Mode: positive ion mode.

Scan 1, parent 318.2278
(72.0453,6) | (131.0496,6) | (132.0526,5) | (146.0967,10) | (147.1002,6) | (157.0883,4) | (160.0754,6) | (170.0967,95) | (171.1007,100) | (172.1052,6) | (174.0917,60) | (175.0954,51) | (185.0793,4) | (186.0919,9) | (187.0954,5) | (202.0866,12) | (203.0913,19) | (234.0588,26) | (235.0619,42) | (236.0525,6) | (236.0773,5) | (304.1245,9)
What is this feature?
Low-mass fragments fit 72.0453 C3H6NO+. No formula scored well. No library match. RT = 20.7 min

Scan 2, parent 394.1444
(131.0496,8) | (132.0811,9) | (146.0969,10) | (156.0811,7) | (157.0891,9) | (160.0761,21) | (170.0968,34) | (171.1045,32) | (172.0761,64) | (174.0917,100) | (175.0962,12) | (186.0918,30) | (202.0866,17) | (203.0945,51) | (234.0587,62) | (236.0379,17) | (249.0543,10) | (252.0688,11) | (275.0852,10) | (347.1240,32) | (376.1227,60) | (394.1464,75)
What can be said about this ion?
Low-mass fragments fit 156.0811 C11H10N+, 146.0969 C10H12N+, 132.0811 C9H10N+. No formula scored well. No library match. RT = 20.7 min

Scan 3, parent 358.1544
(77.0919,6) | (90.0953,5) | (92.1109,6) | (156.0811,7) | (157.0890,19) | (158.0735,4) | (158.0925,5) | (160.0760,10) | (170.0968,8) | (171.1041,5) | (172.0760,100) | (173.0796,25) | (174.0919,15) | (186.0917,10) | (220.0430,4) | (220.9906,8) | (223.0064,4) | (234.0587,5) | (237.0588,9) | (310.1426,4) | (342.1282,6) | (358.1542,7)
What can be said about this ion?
Low-mass fragments fit 156.0811 C11H10N+. No formula scored well. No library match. RT = 20.7 min

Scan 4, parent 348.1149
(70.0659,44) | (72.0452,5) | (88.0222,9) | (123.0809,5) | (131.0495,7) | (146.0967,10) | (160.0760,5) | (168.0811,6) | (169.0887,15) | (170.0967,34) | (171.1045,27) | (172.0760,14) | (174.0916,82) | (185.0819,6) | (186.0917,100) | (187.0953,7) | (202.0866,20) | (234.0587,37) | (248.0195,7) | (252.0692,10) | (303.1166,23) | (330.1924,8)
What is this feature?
Low-mass fragments fit 146.0967 C10H12N+, 72.0452 C3H6NO+, 70.0659 C4H8N+. No formula scored well. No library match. RT = 20.7 min

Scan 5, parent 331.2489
(69.0707,43) = C5H9+ | (81.0707,41) = C6H9+ | (85.1019,72) = C6H13+ | (95.0862,92) = C7H11+ | (97.0655,49) = C6H9O+ | (98.9848,90) | (99.0811,36) = C6H11O+ | (108.0450,53) | (113.0966,100) = C7H13O+ | (121.1016,69) = C9H13+ | (123.0811,47) = C8H11O+ | (125.0962,36) = C8H13O+ | (139.1122,55) = C9H15O+ | (147.1170,36) = C11H15+ | (166.9863,53) | (170.0969,58) | (171.1008,68) | (174.0916,81) | (175.0951,78) | (235.0621,48) | (277.2163,84) | (295.2273,76) = C18H31O3+ loss of 2 H2O
What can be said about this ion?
C18H35O5+; most likely C18H34O5 as [M+H]+. No structure assigned. Estimated probability 0.73. RT = 20.7 min

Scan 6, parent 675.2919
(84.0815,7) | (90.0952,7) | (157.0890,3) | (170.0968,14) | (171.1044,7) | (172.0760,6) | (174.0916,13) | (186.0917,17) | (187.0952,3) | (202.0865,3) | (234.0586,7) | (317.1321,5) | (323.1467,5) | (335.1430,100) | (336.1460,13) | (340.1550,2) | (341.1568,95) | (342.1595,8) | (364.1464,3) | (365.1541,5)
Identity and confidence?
Low-mass fragments fit 84.0815 C5H10N+. No formula scored well. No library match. RT = 20.7 min

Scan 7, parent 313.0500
(57.0707,7) = C4H9+ | (88.0222,37) = C3H6NS+ | (95.0862,9) = C7H11+ | (97.0655,20) = C6H9O+ | (107.0861,5) = C8H11+ | (109.1017,9) = C8H13+ | (119.9941,100) = C3H6NS2+ | (121.1016,11) = C9H13+ | (123.0809,14) = C8H11O+ | (129.0373,8) = C6H9OS+ | (130.0655,13) = C9H8N+ | (131.0734,27) = C9H9N+• | (136.0219,6) = C7H6NS+ | (137.0964,9) = C9H13O+ | (151.9661,8) | (164.0531,73) = C9H10NS+ | (165.0567,5) | (167.9939,26) = C7H6NS2+ | (172.0760,14) = C11H10NO+ | (192.0481,13) = C10H10NOS+ | (220.9906,7) | (297.0712,7)
What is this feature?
Ion formula probably C13H17N2OS3+. Estimated probability 0.51. RT = 20.7 min

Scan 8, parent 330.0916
(72.0452,8) = C3H6NO+ | (95.0862,13) = C7H11+ | (97.0655,11) = C6H9O+ | (98.9848,13) | (109.1016,8) | (113.0965,7) | (121.0288,9) = C7H5O2+ | (121.1016,9) | (123.0809,10) = C8H11O+ | (131.0495,6) = C9H7O+ | (146.0967,11) = C10H12N+ | (160.0762,6) = C10H10NO+ | (170.0968,48) | (174.0917,100) | (175.0954,8) | (186.0918,9) = C12H12NO+ | (202.0866,20) = C12H12NO2+ | (206.0639,9) = C11H12NOS+ | (234.0587,50) = C12H12NO2S+ loss of C4H4N2O | (268.2638,19) | (277.2172,7) | (295.2268,7)
What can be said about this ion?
C16H16N3O3S+; most likely C16H15N3O3S as [M+H]+. No structure assigned. Class: Naphthalenes. Estimated probability 0.85. RT = 20.7 min

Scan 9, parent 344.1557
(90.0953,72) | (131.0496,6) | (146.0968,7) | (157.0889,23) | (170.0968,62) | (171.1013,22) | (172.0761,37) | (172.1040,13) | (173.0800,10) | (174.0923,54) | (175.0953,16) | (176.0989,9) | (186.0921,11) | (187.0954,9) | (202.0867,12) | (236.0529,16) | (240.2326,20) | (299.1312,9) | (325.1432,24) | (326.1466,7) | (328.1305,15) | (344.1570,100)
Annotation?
No formula scored well. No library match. RT = 20.7 min

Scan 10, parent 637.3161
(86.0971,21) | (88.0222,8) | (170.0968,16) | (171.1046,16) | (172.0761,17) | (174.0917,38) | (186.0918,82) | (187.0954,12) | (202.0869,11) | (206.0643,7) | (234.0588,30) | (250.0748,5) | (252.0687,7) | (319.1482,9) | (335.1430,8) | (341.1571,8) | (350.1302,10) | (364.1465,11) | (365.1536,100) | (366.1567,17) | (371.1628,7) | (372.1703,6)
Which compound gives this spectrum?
Low-mass fragments fit 86.0971 C5H12N+. No formula scored well. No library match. RT = 20.7 min

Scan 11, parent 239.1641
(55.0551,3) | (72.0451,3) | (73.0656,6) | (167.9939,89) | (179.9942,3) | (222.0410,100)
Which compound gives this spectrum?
Ion formula probably C14H23O3+. This ion alone may not settle the call. Some main peaks are unassigned, so the spectrum may be mixed. RT = 20.7 min

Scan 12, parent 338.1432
(84.0815,48) = C5H10N+ | (85.0847,9) | (157.0889,19) = C11H11N+• | (158.0928,6) | (170.0967,54) | (171.1026,29) | (172.0760,27) = C11H10NO+ | (172.1051,11) | (173.0797,11) | (174.0923,32) | (175.0956,13) | (176.0997,5) | (186.0919,33) = C12H12NO+ | (187.0960,6) | (202.0867,8) = C12H12NO2+ | (235.0627,5) | (236.0533,13) = C15H10NS+ | (294.1232,6) | (319.1317,18) | (320.1329,7) | (322.1189,9) | (338.1431,100) = precursor
Best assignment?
Ion formula probably C17H24NO4S+. Estimated probability 0.56. RT = 20.7 min

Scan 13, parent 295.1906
(57.0707,86) = C4H9+ | (69.0707,24) = C5H9+ | (83.0863,27) = C6H11+ | (95.0862,43) = C7H11+ | (97.0654,40) = C6H9O+ | (99.0446,27) = C5H7O2+ | (99.0810,25) = C6H11O+ | (107.0861,32) = C8H11+ | (109.1017,68) = C8H13+ | (119.0861,28) = C9H11+ | (121.1016,42) = C9H13+ | (123.0809,100) = C8H11O+ | (125.0965,33) = C8H13O+ | (137.0965,50) = C9H13O+ | (141.0912,25) = C8H13O2+ | (149.1328,40) = C11H17+ | (159.1171,25) = C12H15+ | (167.9938,30) | (172.0760,84) | (186.0915,35) | (277.2163,32) | (278.1085,25)
What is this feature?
C17H27O4+; most likely C17H26O4 as [M+H]+. No structure assigned. Estimated probability 0.83. RT = 20.7 min

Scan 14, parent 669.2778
(84.0815,8) = C5H10N+ | (170.0967,6) | (171.1045,2) | (172.0760,3) | (174.0917,8) | (186.0918,10) = C12H12NO+ | (234.0589,4) | (317.1323,5) | (335.1429,100) = C17H23N2O3S+ | (336.1460,11) | (341.1567,5)
Best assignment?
Ion formula probably C34H45N4O6S2+. This ion alone may not settle the call. Estimated probability 0.67. RT = 20.7 min

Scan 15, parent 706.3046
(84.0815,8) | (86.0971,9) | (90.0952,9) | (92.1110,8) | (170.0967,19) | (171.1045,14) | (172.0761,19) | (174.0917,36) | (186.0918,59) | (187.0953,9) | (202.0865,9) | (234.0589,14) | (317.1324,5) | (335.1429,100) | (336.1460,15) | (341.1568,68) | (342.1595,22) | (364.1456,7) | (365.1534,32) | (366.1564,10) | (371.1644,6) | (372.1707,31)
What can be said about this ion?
Low-mass fragments fit 86.0971 C5H12N+, 84.0815 C5H10N+. No formula scored well. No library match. RT = 20.7 min

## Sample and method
Source given for the study: environmental samples
Study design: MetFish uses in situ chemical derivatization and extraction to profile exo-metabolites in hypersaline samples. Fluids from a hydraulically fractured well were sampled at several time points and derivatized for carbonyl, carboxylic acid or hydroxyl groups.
Method: amino acid targeted analysis
Material: fracking fluid
Project: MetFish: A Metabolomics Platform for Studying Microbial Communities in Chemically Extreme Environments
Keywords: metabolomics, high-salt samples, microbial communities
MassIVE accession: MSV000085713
